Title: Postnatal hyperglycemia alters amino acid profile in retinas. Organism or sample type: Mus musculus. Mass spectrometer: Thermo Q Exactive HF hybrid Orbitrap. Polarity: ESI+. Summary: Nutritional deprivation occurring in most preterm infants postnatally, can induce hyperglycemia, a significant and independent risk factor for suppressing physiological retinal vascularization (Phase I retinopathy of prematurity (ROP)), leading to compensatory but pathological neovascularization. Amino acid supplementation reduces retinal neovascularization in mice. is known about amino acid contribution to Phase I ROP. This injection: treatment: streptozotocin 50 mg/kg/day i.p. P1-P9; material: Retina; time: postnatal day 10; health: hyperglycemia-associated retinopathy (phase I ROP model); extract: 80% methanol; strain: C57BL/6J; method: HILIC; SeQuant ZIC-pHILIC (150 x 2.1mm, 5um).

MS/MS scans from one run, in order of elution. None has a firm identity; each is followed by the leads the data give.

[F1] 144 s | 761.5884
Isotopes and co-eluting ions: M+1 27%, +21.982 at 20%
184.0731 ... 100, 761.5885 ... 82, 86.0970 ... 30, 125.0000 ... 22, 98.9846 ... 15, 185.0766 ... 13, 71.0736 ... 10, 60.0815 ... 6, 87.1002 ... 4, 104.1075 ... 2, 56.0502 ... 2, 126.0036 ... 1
Ion formula C42H83NO8P+; adduct and structure open. The selected precursor is its M+1 isotope peak. (p = 0.94)

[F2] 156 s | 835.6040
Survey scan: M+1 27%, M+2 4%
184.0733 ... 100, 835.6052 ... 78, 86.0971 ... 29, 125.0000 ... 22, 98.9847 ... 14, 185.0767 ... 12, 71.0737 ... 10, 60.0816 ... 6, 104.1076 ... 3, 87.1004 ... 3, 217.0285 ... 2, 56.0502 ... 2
Probably PC 40:6, C48H84NO8P, as [M+H]+. The selected precursor is its M+1 isotope peak. (p = 0.83)

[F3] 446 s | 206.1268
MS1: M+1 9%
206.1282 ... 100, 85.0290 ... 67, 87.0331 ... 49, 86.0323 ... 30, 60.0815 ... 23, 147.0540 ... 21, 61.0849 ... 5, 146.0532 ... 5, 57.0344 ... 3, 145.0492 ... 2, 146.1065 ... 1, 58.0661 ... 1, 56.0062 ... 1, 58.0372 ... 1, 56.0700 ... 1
Precursor loses C3H9N to 147.0540.

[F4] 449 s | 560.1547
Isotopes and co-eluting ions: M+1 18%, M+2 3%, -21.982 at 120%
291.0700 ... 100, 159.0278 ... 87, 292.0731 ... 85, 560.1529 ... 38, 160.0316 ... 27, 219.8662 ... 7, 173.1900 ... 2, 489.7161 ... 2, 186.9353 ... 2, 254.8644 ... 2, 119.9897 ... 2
Ion formula C20H24N8NaO10+; adduct and structure open. The selected precursor is its M+1 isotope peak. (p = 0.94)

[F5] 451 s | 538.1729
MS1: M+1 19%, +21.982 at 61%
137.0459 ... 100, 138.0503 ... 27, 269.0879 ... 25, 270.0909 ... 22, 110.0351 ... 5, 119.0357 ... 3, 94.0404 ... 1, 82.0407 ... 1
Ion formula C20H25N8O10+; adduct and structure open. The selected precursor is its M+1 isotope peak. (p = 0.92)

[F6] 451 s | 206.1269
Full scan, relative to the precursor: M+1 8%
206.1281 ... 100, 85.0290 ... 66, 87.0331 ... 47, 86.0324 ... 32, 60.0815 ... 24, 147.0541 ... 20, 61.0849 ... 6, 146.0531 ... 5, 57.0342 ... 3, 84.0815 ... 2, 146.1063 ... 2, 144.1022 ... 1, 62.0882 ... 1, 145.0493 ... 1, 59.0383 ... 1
Precursor loses C3H9N to 147.0541.

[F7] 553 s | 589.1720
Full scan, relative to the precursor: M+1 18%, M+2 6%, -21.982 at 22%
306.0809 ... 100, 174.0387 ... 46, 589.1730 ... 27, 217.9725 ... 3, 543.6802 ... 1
Best ion formula, uncertain: C20H26N10NaO10+. This ion alone may not settle the call. (p = 0.86).
Annotated peaks: 174.0387 C5H5N5NaO+; 589.1730 C20H26N10NaO10+ precursor

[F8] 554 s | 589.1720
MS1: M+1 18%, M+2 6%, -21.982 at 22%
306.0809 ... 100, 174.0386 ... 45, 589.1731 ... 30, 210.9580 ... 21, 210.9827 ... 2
Best ion formula, uncertain: C20H26N10NaO10+. This ion alone may not settle the call. (p = 0.88).
Annotated peaks: 174.0386 C5H5N5NaO+; 589.1731 C20H26N10NaO10+ precursor

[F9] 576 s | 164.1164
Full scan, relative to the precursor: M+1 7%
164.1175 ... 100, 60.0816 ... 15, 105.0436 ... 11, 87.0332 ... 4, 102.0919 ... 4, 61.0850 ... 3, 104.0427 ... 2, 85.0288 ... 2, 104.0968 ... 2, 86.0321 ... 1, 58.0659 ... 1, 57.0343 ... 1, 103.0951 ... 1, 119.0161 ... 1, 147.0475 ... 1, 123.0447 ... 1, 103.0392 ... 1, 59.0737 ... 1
Precursor loses C3H9N to 105.0436, C2H4O2 to 104.0968. Small ions: 102.0919 C5H12NO+.

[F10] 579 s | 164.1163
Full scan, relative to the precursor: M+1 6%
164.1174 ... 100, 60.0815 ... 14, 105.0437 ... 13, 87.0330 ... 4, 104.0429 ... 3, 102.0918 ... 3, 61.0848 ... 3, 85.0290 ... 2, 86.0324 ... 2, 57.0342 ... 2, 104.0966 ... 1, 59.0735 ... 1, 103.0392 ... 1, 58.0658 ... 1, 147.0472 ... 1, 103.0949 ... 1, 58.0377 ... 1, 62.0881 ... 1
Precursor loses C3H9N to 105.0437, C2H4O2 to 104.0966. Small ions: 102.0918 C5H12NO+.
